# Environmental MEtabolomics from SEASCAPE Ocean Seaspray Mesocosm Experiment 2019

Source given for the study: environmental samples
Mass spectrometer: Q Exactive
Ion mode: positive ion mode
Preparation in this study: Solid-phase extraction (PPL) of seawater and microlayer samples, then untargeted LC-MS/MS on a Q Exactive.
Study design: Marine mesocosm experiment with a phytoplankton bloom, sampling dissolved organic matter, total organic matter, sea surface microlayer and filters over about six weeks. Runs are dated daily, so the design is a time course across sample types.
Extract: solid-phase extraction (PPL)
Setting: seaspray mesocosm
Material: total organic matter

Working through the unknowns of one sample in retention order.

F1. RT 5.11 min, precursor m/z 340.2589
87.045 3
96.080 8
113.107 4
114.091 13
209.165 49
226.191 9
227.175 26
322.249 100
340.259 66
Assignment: [M+H]+ of C18H33N3O3, probably O=C1CCCCCNC(=O)CCCCCNC(=O)CCCCCN1.
Fragment ions: m/z 340.259 C18H34N3O3+ precursor | m/z 322.249 C18H32N3O2+ (H2O lost) | m/z 227.175 C12H23N2O2+ | m/z 226.191 C12H24N3O+ | m/z 209.165 C12H21N2O+ | m/z 114.091 C6H12NO+ | m/z 96.080 C6H10N+
Candidates for C18H33N3O3 [M+H]+, with the chance of each: O=C1CCCCCNC(=O)CCCCCNC(=O)CCCCCN1 0.73 | other 0.27

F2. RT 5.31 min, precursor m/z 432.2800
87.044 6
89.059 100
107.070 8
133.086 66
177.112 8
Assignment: [M+NH4]+ of C18H38O10, probably Nonaethylene glycol, OCCOCCOCCOCCOCCOCCOCCOCCOCCO.
Fragment ions: m/z 177.112 C8H17O4+ from *CCOCCOCCOCCO | m/z 133.086 C6H13O3+ from *CCOCCOCCO | m/z 107.070 C4H11O3+ from *OCCOCCO | m/z 89.059 C4H9O2+ from *CCOCCO | m/z 87.044 C4H7O2+
Candidates for C18H38O10 [M+NH4]+, with the chance of each: Nonaethylene glycol, OCCOCCOCCOCCOCCOCCOCCOCCOCCO 0.86 | other 0.14

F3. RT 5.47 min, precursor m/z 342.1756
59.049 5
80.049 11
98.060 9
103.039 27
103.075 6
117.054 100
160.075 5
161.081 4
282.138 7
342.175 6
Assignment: Tentative composition C13H28NO9+.
Fragment ions: m/z 342.175 C13H28NO9+ precursor | m/z 161.081 C7H13O4+ | m/z 160.075 C10H10NO+ | m/z 117.054 C5H9O3+ | m/z 103.075 C5H11O2+ | m/z 103.039 C4H7O3+ | m/z 59.049 C3H7O+
Candidates for C13H24O9 [M+NH4]+, with the chance of each: COC(=O)COCCOCCOCCOCCOCC(=O)O 0.27 | other 0.73

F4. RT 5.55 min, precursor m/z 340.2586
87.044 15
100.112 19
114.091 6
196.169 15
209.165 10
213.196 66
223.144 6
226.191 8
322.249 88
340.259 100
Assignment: Likely formula C18H33N3O3 ([M+H]+, ion C18H34N3O3+).
Fragment ions: m/z 340.259 C18H34N3O3+ precursor | m/z 322.249 C18H32N3O2+ (H2O lost) | m/z 226.191 C12H24N3O+ | m/z 223.144 C12H19N2O2+ | m/z 213.196 C12H25N2O+ | m/z 209.165 C12H21N2O+ | m/z 196.169 C12H22NO+ | m/z 114.091 C6H12NO+ | m/z 100.112 C6H14N+ | m/z 87.044 C4H7O2+
Candidates for C18H33N3O3 [M+H]+, with the chance of each: O=C1CCCCCNC(=O)CCCCCNC(=O)CCCCCN1 0.19 | O=C1CCCCCNC(=O)CCCCC(=O)NCCCCCCN1 (in silico) 0.10 | other 0.71

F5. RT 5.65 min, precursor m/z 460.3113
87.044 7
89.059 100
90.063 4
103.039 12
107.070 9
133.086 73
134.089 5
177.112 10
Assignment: Tentatively PEG-10EO, CCOCCOCCOCCOCCOCCOCCOCCOCCOCCO (C20H42O10, [M+NH4]+).
Fragment ions: m/z 177.112 C8H17O4+ | m/z 133.086 C6H13O3+ | m/z 107.070 C4H11O3+ | m/z 103.039 C4H7O3+ | m/z 89.059 C4H9O2+ | m/z 87.044 C4H7O2+
Candidates for C20H42O10 [M+NH4]+, with the chance of each: PEG-10EO, CCOCCOCCOCCOCCOCCOCCOCCOCCOCCO 0.53 | other 0.47

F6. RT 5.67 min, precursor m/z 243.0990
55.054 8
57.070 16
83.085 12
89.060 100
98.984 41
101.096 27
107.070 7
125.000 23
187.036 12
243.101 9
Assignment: Tentatively 2-(2-butoxyethoxy)ethyl dihydrogen phosphate, CCCCOCCOCCOP(=O)(O)O (C8H19O6P, [M+H]+).
Fragment ions: m/z 243.101 C8H20O6P+ precursor | m/z 187.036 C4H12O6P+ (C4H8 lost) | m/z 125.000 C2H6O4P+ | m/z 107.070 C4H11O3+ | m/z 101.096 C6H13O+ | m/z 98.984 H4O4P+ | m/z 89.060 C4H9O2+ | m/z 83.085 C6H11+ | m/z 57.070 C4H9+ | m/z 55.054 C4H7+
Candidates for C8H19O6P [M+H]+, with the chance of each: 2-(2-butoxyethoxy)ethyl dihydrogen phosphate, CCCCOCCOCCOP(=O)(O)O 0.67 | other 0.33

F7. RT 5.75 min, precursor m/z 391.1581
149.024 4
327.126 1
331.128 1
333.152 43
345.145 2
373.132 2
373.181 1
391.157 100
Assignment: Likely formula C15H28O10 ([M+Na]+, ion C15H28NaO10+). This ion alone may not settle the call.
Fragment ions: m/z 391.157 C15H28NaO10+ precursor | m/z 333.152 C13H26NaO8+ (C2H2O2 lost) | m/z 149.024 C8H5O3+

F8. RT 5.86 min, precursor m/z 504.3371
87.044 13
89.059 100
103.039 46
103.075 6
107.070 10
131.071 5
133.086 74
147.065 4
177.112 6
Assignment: Likely formula C22H46O11 ([M+NH4]+, ion C22H50NO11+).
Fragment ions: m/z 177.112 C8H17O4+ | m/z 133.086 C6H13O3+ | m/z 131.071 C6H11O3+ | m/z 107.070 C4H11O3+ | m/z 103.075 C5H11O2+ | m/z 103.039 C4H7O3+ | m/z 89.059 C4H9O2+ | m/z 87.044 C4H7O2+
Candidates for C22H46O11 [M+NH4]+, with the chance of each: CCOCCOCCOCCOCCOCCOCCOCCOCCOCCOCCO 0.30 | other 0.70

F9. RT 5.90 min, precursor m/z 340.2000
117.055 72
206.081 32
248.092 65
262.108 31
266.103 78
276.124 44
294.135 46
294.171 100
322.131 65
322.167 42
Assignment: Small ions: 117.055 C5H9O3+. No confident formula. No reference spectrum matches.

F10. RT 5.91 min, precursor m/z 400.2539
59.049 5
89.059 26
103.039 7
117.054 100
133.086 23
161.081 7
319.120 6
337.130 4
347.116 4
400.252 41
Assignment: Likely formula C17H34O9 ([M+NH4]+, ion C17H38NO9+). Class: Carboxylic acids and derivatives.
Fragment ions: m/z 400.252 C17H38NO9+ precursor | m/z 161.081 C7H13O4+ | m/z 133.086 C6H13O3+ | m/z 117.054 C5H9O3+ | m/z 103.039 C4H7O3+ | m/z 89.059 C4H9O2+ | m/z 59.049 C3H7O+
Candidates for C17H34O9 [M+NH4]+, with the chance of each: CCOCCOCCOCCOCCOCCOCCOCC(=O)OC 0.50 | CCOC(=O)CCOCCOCCOCCOCCOCCOCCO 0.14 | other 0.36

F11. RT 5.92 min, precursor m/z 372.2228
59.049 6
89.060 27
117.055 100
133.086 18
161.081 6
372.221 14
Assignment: [M+NH4]+ of C15H30O9, probably COC(=O)COCCOCCOCCOCCOCCOCCO.
Fragment ions: m/z 372.221 C15H34NO9+ precursor | m/z 161.081 C7H13O4+ | m/z 133.086 C6H13O3+ from *CCOCCOCCO | m/z 117.055 C5H9O3+ | m/z 89.060 C4H9O2+ from *CCOCCO | m/z 59.049 C3H7O+
Candidates for C15H30O9 [M+NH4]+, with the chance of each: COC(=O)COCCOCCOCCOCCOCCOCCO 0.73 | O=C(O)CCOCCOCCOCCOCCOCCOCCO 0.05 | other 0.22

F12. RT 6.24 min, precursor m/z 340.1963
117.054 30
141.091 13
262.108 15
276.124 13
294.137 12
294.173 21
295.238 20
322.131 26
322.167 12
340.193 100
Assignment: Small ions: 117.054 C5H9O3+. No confident formula. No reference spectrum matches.

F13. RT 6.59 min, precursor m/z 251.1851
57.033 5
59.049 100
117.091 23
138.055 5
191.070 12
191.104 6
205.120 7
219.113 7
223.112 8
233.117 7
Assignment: Tentatively Tetrapropylene glycol, CC(O)COC(C)COC(C)COC(C)CO (C12H26O5, [M+H]+).
Fragment ions: m/z 117.091 C6H13O2+ | m/z 59.049 C3H7O+ | m/z 57.033 C3H5O+
Candidates for C12H26O5 [M+H]+, with the chance of each: Tetrapropylene glycol, CC(O)COC(C)COC(C)COC(C)CO 0.68 | CC(O)COC(C)COCC(C)OCC(C)O 0.05 | other 0.27

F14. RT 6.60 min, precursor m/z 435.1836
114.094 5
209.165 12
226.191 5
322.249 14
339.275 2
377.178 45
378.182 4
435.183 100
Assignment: Tentatively COC(=O)COCCOCCOCCOCCOCCOCCOCC(=O)O (C17H32O11, [M+Na]+).
Fragment ions: m/z 435.183 C17H32NaO11+ precursor | m/z 377.178 C15H30NaO9+ (C2H2O2 lost)
Candidates for C17H32O11 [M+Na]+, with the chance of each: COC(=O)COCCOCCOCCOCCOCCOCCOCC(=O)O 0.64 | other 0.36

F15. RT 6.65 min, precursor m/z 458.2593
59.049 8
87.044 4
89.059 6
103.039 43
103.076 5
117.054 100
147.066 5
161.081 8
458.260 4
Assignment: [M+NH4]+ of C19H36O11; a weak lead is COC(=O)CCOCCOCCOCCOCCOCCOCCOCC(=O)OC or something close to it.
Fragment ions: m/z 458.260 C19H40NO11+ precursor | m/z 161.081 C7H13O4+ | m/z 147.066 C6H11O4+ | m/z 117.054 C5H9O3+ | m/z 103.076 C5H11O2+ | m/z 103.039 C4H7O3+ | m/z 89.059 C4H9O2+ | m/z 87.044 C4H7O2+ | m/z 59.049 C3H7O+
Candidates, with the chance of each: COC(=O)CCOCCOCCOCCOCCOCCOCCOCC(=O)OC as [M+NH4]+ 0.34 | NOCCOCCOCCOCCOCCOCCOCCOCCOCCC(=O)O as [M+H]+ 0.16 | COC(=O)CCOCCOCCOCCOCCOCCOCCOCCC(=O)O as [M+NH4]+ 0.03 | other 0.47

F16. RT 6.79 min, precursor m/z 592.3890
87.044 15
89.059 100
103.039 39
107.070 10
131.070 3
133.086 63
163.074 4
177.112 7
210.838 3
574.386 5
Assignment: Likely formula C26H54O13 ([M+NH4]+, ion C26H58NO13+).
Fragment ions: m/z 177.112 C8H17O4+ | m/z 163.074 C10H11O2+ | m/z 133.086 C6H13O3+ | m/z 107.070 C4H11O3+ | m/z 103.039 C4H7O3+ | m/z 89.059 C4H9O2+ | m/z 87.044 C4H7O2+
Candidates for C26H54O13 [M+NH4]+, with the chance of each: CCOCCOCCOCCOCCOCCOCCOCCOCCOCCOCCOCCOCCO 0.16 | OCCOCCOCCOCCOCCOCCCCOCCOCCOCCOCCOCCOCCO 0.09 | other 0.75

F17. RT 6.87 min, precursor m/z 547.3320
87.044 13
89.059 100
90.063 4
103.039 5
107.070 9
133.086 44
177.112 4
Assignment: [M+H]+ of C24H50O13, probably dodecaethylene glycol, OCCOCCOCCOCCOCCOCCOCCOCCOCCOCCOCCOCCO.
Fragment ions: m/z 133.086 C6H13O3+ from *CCOCCOCCO | m/z 107.070 C4H11O3+ from *OCCOCCO | m/z 103.039 C4H7O3+ | m/z 89.059 C4H9O2+ from *CCOCCO | m/z 87.044 C4H7O2+
Candidates for C24H50O13 [M+H]+, with the chance of each: dodecaethylene glycol, OCCOCCOCCOCCOCCOCCOCCOCCOCCOCCOCCOCCO 0.84 | other 0.16

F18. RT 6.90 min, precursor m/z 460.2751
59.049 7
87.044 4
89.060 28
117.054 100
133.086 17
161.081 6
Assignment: [M+NH4]+ of C19H38O11, probably COC(=O)COCCOCCOCCOCCOCCOCCOCCOCCO. Class: Carboxylic acids and derivatives.
Fragment ions: m/z 161.081 C7H13O4+ | m/z 133.086 C6H13O3+ from *CCOCCOCCO | m/z 117.054 C5H9O3+ | m/z 89.060 C4H9O2+ from *CCOCCO | m/z 87.044 C4H7O2+ | m/z 59.049 C3H7O+
Candidates for C19H38O11 [M+NH4]+, with the chance of each: COC(=O)COCCOCCOCCOCCOCCOCCOCCOCCO 0.73 | O=C(O)CCOCCOCCOCCOCCOCCOCCOCCOCCO 0.05 | other 0.22

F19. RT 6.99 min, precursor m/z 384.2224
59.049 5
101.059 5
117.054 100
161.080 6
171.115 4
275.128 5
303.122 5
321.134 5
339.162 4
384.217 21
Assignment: Tentatively CCOC(=O)CCOCCOCCOCCOCCOCC(=O)OC (C16H30O9, [M+NH4]+). Class: Carboxylic acids and derivatives.
Fragment ions: m/z 161.080 C7H13O4+ | m/z 117.054 C5H9O3+ | m/z 101.059 C5H9O2+ | m/z 59.049 C3H7O+
Candidates for C16H30O9 [M+NH4]+, with the chance of each: CCOC(=O)CCOCCOCCOCCOCCOCC(=O)OC 0.63 | other 0.37

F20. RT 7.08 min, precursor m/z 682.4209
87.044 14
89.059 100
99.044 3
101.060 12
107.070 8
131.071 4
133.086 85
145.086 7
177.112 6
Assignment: Likely formula C29H60O16 ([M+NH4]+, ion C29H64NO16+).
Fragment ions: m/z 177.112 C8H17O4+ | m/z 145.086 C7H13O3+ | m/z 133.086 C6H13O3+ | m/z 107.070 C4H11O3+ | m/z 101.060 C5H9O2+ | m/z 89.059 C4H9O2+ | m/z 87.044 C4H7O2+
Candidates for C29H60O16 [M+NH4]+, with the chance of each: OCCOCCOCCOCCOCCOCCOCCOCC(O)COCCOCCOCCOCCOCCOCCO (in silico) 0.09 | COC(O)COCCOCCOCCOCCOCCOCCOCCOCCOCCOCCOCCOCCOCCO 0.05 | OCCOCCOCCOCCOCCOCCOCC(O)CC(O)COCCOCCOCCOCCOCCOCCO (in silico) 0.03 | other 0.83

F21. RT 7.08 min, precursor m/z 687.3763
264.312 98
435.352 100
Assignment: Tentative composition C29H60NaO16+. This ion alone may not settle the call.

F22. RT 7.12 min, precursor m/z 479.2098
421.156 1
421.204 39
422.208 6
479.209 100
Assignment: Tentatively COC(=O)COCCOCCOCCOCCOCCOCCOCCOCC(=O)O (C19H36O12, [M+Na]+).
Fragment ions: m/z 479.209 C19H36NaO12+ precursor | m/z 421.204 C17H34NaO10+ (C2H2O2 lost)
Candidates for C19H36O12 [M+Na]+, with the chance of each: COC(=O)COCCOCCOCCOCCOCCOCCOCCOCC(=O)O 0.66 | other 0.34

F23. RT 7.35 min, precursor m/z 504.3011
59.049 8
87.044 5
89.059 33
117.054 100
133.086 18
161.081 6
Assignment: [M+NH4]+ of C21H42O12, probably COC(=O)COCCOCCOCCOCCOCCOCCOCCOCCOCCO.
Fragment ions: m/z 161.081 C7H13O4+ | m/z 133.086 C6H13O3+ from *CCOCCOCCO | m/z 117.054 C5H9O3+ | m/z 89.059 C4H9O2+ from *CCOCCO | m/z 87.044 C4H7O2+ | m/z 59.049 C3H7O+
Candidates for C21H42O12 [M+NH4]+, with the chance of each: COC(=O)COCCOCCOCCOCCOCCOCCOCCOCCOCCO 0.79 | other 0.21

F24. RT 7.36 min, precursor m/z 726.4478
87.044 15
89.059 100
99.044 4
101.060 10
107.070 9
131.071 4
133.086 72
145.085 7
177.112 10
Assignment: Likely formula C31H64O17 ([M+NH4]+, ion C31H68NO17+).
Fragment ions: m/z 177.112 C8H17O4+ | m/z 145.085 C7H13O3+ | m/z 133.086 C6H13O3+ | m/z 131.071 C6H11O3+ | m/z 107.070 C4H11O3+ | m/z 101.060 C5H9O2+ | m/z 89.059 C4H9O2+ | m/z 87.044 C4H7O2+
Candidates for C31H64O17 [M+NH4]+, with the chance of each: OCCOCCOCCOCCOCCOCCOCCOCC(O)COCCOCCOCCOCCOCCOCCOCCO (in silico) 0.07 | OCCOCCOCCOCCOCCOCCOCCOCCOCC(O)COCCOCCOCCOCCOCCOCCO (in silico) 0.03 | other 0.90

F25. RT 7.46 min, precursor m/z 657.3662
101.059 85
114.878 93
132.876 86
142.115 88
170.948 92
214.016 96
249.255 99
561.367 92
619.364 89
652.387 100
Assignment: Tentative composition C28H58NaO15+. This ion alone may not settle the call.

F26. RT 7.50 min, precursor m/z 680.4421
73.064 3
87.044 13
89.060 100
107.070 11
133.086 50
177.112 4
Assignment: Likely formula C30H62O15 ([M+NH4]+, ion C30H66NO15+). Class: Organooxygen compounds.
Fragment ions: m/z 177.112 C8H17O4+ | m/z 133.086 C6H13O3+ | m/z 107.070 C4H11O3+ | m/z 89.060 C4H9O2+ | m/z 87.044 C4H7O2+
Candidates for C30H62O15 [M+NH4]+, with the chance of each: CCOCCOCCOCCOCCOCCOCCOCCOCCOCCOCCOCCOCCOCCOCCO 0.43 | OCCOCCOCCOCCOCCOCCOCCCCOCCOCCOCCOCCOCCOCCOCCO 0.17 | other 0.40

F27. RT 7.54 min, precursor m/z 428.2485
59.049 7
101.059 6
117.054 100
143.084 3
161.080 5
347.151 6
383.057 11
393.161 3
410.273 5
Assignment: Likely formula C18H34O10 ([M+NH4]+, ion C18H38NO10+).
Fragment ions: m/z 161.080 C7H13O4+ | m/z 117.054 C5H9O3+ | m/z 101.059 C5H9O2+ | m/z 59.049 C3H7O+
Candidates for C18H34O10 [M+NH4]+, with the chance of each: CCOC(=O)CCOCCOCCOCCOCCOCCOCC(=O)OC 0.43 | other 0.57

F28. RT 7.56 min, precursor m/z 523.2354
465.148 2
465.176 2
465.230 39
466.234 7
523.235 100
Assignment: Tentative composition C21H40NaO13+.
Fragment ions: m/z 523.235 C21H40NaO13+ precursor | m/z 465.230 C19H38NaO11+ (C2H2O2 lost)
Candidates for C21H40O13 [M+Na]+, with the chance of each: COC(=O)COCCOCCOCCOCCOCCOCCOCCOCCOCC(=O)O 0.46 | other 0.54

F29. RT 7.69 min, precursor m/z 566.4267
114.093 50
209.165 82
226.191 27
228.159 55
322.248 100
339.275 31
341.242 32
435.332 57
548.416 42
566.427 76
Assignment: Tentative composition C30H56N5O5+.
Fragment ions: m/z 566.427 C30H56N5O5+ precursor | m/z 548.416 C30H54N5O4+ (H2O lost) | m/z 435.332 C24H43N4O3+ | m/z 341.242 C16H31N5O3+• | m/z 339.275 C18H35N4O2+ | m/z 322.248 C18H32N3O2+ | m/z 228.159 C12H22NO3+ | m/z 226.191 C12H24N3O+ | m/z 209.165 C12H21N2O+
Candidates for C30H55N5O5 [M+H]+, with the chance of each: O=C1CCCCCNC(=O)CCCCCNC(=O)CCCCCNC(=O)CCCCCNC(=O)CCCCCN1 0.11 | N#CCCCCCNC(=O)CCCCCNC(=O)CCCCCNC(=O)CCCCCNC(=O)CCCCCO (in silico) 0.07 | other 0.82

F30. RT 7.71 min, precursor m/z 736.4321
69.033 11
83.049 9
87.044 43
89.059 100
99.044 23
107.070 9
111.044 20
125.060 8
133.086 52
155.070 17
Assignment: Likely formula C32H62O17 ([M+NH4]+, ion C32H66NO17+).
Fragment ions: m/z 155.070 C8H11O3+ | m/z 133.086 C6H13O3+ | m/z 125.060 C7H9O2+ | m/z 111.044 C6H7O2+ | m/z 107.070 C4H11O3+ | m/z 99.044 C5H7O2+ | m/z 89.059 C4H9O2+ | m/z 87.044 C4H7O2+ | m/z 83.049 C5H7O+ | m/z 69.033 C4H5O+
Candidates for C32H62O17 [M+NH4]+, with the chance of each: OCCOCCOCCOCCOCCOCCOCCOC1COC2C(OCCOCCOCCOCCOCCOCCO)COC12 (in silico) 0.12 | other 0.88

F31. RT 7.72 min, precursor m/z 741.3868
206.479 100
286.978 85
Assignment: Tentative composition C32H62NaO17+. This ion alone may not settle the call.

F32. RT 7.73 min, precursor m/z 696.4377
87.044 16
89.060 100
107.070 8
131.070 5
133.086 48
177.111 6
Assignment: [M+NH4]+ of C30H62O16, probably HO-PEG15-OH, OCCOCCOCCOCCOCCOCCOCCOCCOCCOCCOCCOCCOCCOCCOCCO.
Fragment ions: m/z 133.086 C6H13O3+ from *CCOCCOCCO | m/z 131.070 C6H11O3+ | m/z 107.070 C4H11O3+ from *OCCOCCO | m/z 89.060 C4H9O2+ from *CCOCCO | m/z 87.044 C4H7O2+
Candidates for C30H62O16 [M+NH4]+, with the chance of each: HO-PEG15-OH, OCCOCCOCCOCCOCCOCCOCCOCCOCCOCCOCCOCCOCCOCCOCCO 0.87 | other 0.13

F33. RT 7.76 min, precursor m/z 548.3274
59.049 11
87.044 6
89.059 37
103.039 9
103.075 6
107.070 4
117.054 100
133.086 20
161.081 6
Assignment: [M+NH4]+ of C23H46O13, probably COC(=O)COCCOCCOCCOCCOCCOCCOCCOCCOCCOCCO.
Fragment ions: m/z 161.081 C7H13O4+ | m/z 133.086 C6H13O3+ from *CCOCCOCCO | m/z 117.054 C5H9O3+ | m/z 103.075 C5H11O2+ | m/z 103.039 C4H7O3+ | m/z 89.059 C4H9O2+ from *CCOCCO | m/z 87.044 C4H7O2+ | m/z 59.049 C3H7O+
Candidates for C23H46O13 [M+NH4]+, with the chance of each: COC(=O)COCCOCCOCCOCCOCCOCCOCCOCCOCCOCCO 0.72 | O=C(O)CCOCCOCCOCCOCCOCCOCCOCCOCCOCCOCCO 0.04 | other 0.24

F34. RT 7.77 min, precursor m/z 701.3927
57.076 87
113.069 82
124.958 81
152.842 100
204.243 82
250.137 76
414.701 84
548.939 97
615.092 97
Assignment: Ion formula C30H62NaO16+; adduct and structure open. This ion alone may not settle the call.
